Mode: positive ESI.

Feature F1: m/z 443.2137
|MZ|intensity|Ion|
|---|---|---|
|84.045|44|C4H6NO+|
|84.081|155|C5H10N+|
|86.097|92|C5H12N+|
|110.072|53|C5H8N3+|
|124.112|999|C8H14N+|
|126.091|53|C7H12NO+|
|129.102|108||
|136.076|43|C8H10NO+|
|138.019|63|C6H4NO3+|
|155.045|57|C6H7N2O3+|
|186.100|178||
|189.123|43|C8H17N2O3+|
|229.155|757|C11H21N2O3+|
|261.124|59|C14H17N2O3+|
|319.176|101||
|344.182|149|C15H26N3O6+ (loss of C4H5NO2)|
|425.203|788|C19H29N4O7+ (loss of H2O)|
ID: Tentative composition C19H31N4O8+. Another ion of the same compound would help confirm this. Confidence 0.53. Observed at 85 s.

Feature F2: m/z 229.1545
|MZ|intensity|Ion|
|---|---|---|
|84.081|117|C5H10N+|
|86.097|920|C5H12N+|
|116.071|999|C5H10NO2+|
|129.102|159||
|130.086|51|C6H12NO2+ (loss of C5H9NO)|
|147.113|58|C6H15N2O2+ (loss of C5H6O)|
|181.097|61|C9H13N2O2+ (loss of C2H8O)|
|229.154|150|precursor|
ID: Tentatively H-Ile-Pro-OH, CCC(C)C(N)C(=O)N1CCCC1C(=O)O or a related isomer (C11H20N2O3, [M+H]+). Class: Carboxylic acids and derivatives. Confidence 0.50. Observed at 94 s.
Structure candidates for C11H20N2O3 [M+H]+, most likely first: 18% H-Ile-Pro-OH, CCC(C)C(N)C(=O)N1CCCC1C(=O)O | 14% Leucylproline, CC(C)CC(N)C(=O)N1CCCC1C(=O)O | 68% other

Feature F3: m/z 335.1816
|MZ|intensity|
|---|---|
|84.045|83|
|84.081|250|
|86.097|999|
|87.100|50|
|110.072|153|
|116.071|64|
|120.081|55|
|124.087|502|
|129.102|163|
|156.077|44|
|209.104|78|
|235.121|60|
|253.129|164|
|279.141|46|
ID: Fragments with one fitting formula: 124.087 C6H10N3+, 116.071 C5H10NO2+, 110.072 C5H8N3+, 86.097 C5H12N+, 84.081 C5H10N+. Observed at 92 s.

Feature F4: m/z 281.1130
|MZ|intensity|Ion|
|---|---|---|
|84.081|116|C5H10N+|
|86.097|169|C5H12N+|
|104.053|77||
|120.081|999||
|129.102|68||
|136.076|132|C8H10NO+|
|281.111|49|precursor|
ID: [M+H]+ of C13H16N2O5; probably H-phe-asp-oh, NC(Cc1ccccc1)C(=O)NC(CC(=O)O)C(=O)O or a near isomer. Class: Carboxylic acids and derivatives. Confidence 0.71. Observed at 80 s.
Structure candidates for C13H16N2O5 [M+H]+, most likely first: 71% H-phe-asp-oh, NC(Cc1ccccc1)C(=O)NC(CC(=O)O)C(=O)O | 29% other

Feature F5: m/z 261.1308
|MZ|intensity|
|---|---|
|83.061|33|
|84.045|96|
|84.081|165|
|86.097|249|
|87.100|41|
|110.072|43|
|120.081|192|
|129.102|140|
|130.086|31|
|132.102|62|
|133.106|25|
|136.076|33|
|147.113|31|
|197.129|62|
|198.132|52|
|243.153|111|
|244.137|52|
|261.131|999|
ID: Fragments with one fitting formula: 136.076 C8H10NO+, 132.102 C6H14NO2+, 130.086 C6H12NO2+, 110.072 C5H8N3+, 86.097 C5H12N+, 84.081 C5H10N+, 84.045 C4H6NO+, 83.061 C4H7N2+. Observed at 93 s.

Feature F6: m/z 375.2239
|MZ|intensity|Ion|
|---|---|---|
|84.045|124|C4H6NO+|
|84.081|393|C5H10N+|
|86.097|999|C5H12N+|
|104.053|120||
|110.072|109|C5H8N3+|
|120.081|137||
|129.102|357||
|143.118|101|C7H15N2O+|
|145.097|104|C6H13N2O2+|
|161.092|107|C6H13N2O3+|
|171.149|122|C9H19N2O+|
|173.092|185|C7H13N2O3+|
|185.129|101|C9H17N2O2+|
|185.165|152|C10H21N2O+|
|187.144|168|C9H19N2O2+|
|197.129|129|C10H17N2O2+|
|215.139|142|C10H19N2O3+|
|244.129|87|C10H18N3O4+|
ID: Tentative composition C16H31N4O6+. This scan alone may not settle the call. Confidence 0.81. Observed at 85 s.
Structure candidates for C16H30N4O6 [M+H]+, most likely first: 10% Lys-Asp-Ile, CCC(C)C(NC(=O)C(CC(=O)O)NC(=O)C(N)CCCCN)C(=O)O | 90% other

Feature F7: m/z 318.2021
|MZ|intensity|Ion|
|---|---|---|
|84.045|63|C4H6NO+|
|84.081|176|C5H10N+|
|86.097|999|C5H12N+|
|104.053|92||
|110.072|69|C5H8N3+|
|116.071|88|C5H10NO2+|
|120.081|80||
|129.102|96||
|141.102|60|C7H13N2O+|
|185.165|771|C10H21N2O+|
|187.108|264|C8H15N2O3+|
|201.123|132|C9H17N2O3+|
|213.160|265|C11H21N2O2+|
|219.134|42|C9H19N2O4+ (loss of C5H9NO)|
|247.111|65||
ID: Tentatively Ile-Ser-Val, CCC(C)C(N)C(=O)NC(CO)C(=O)NC(C(=O)O)C(C)C or a related isomer (C14H27N3O5, [M+H]+). Class: Polypeptides. Confidence 0.50. Observed at 87 s.

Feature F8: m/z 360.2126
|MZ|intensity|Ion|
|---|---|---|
|84.045|129|C4H6NO+|
|84.081|303|C5H10N+|
|85.085|46||
|86.097|999|C5H12N+|
|87.100|59||
|102.055|52|C4H8NO2+|
|110.072|238|C5H8N3+|
|120.081|90||
|129.102|259||
|130.050|124|C5H8NO3+|
|130.106|66||
|147.076|109|C5H11N2O3+|
|148.061|160|C5H10NO4+|
|185.165|679|C10H21N2O+|
|186.169|56||
|195.088|45||
|213.160|250|C11H21N2O2+|
|247.129|75|C10H19N2O5+|
ID: Tentatively Ile-Val-Glu, CCC(C)C(N)C(=O)NC(C(=O)NC(CCC(=O)O)C(=O)O)C(C)C or a related isomer (C16H29N3O6, [M+H]+). Class: Polypeptides. Confidence 0.51. Observed at 86 s.
Structure candidates for C16H29N3O6 [M+H]+, most likely first: 18% Leu-Val-Glu, CC(C)CC(N)C(=O)NC(C(=O)NC(CCC(=O)O)C(=O)O)C(C)C | 9% Ile-Val-Glu, CCC(C)C(N)C(=O)NC(C(=O)NC(CCC(=O)O)C(=O)O)C(C)C | 4% Val-Leu-Glu, CC(C)CC(NC(=O)C(N)C(C)C)C(=O)NC(CCC(=O)O)C(=O)O | 69% other

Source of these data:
Study organism: Lingulodinium
Mass spectrometer: Q Exactive
Preparation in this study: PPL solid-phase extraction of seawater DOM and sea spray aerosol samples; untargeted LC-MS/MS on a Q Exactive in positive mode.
Sample metadata: method: positive mode; material: seawater dissolved organic matter (PPL extracted); setting: coastal pier, red tide bloom
Data set: Environmental Metabolomics from Red Tide, Spring 2020 at Scripps Pier (San Diego, Southern California), TOM + SSA
Keywords: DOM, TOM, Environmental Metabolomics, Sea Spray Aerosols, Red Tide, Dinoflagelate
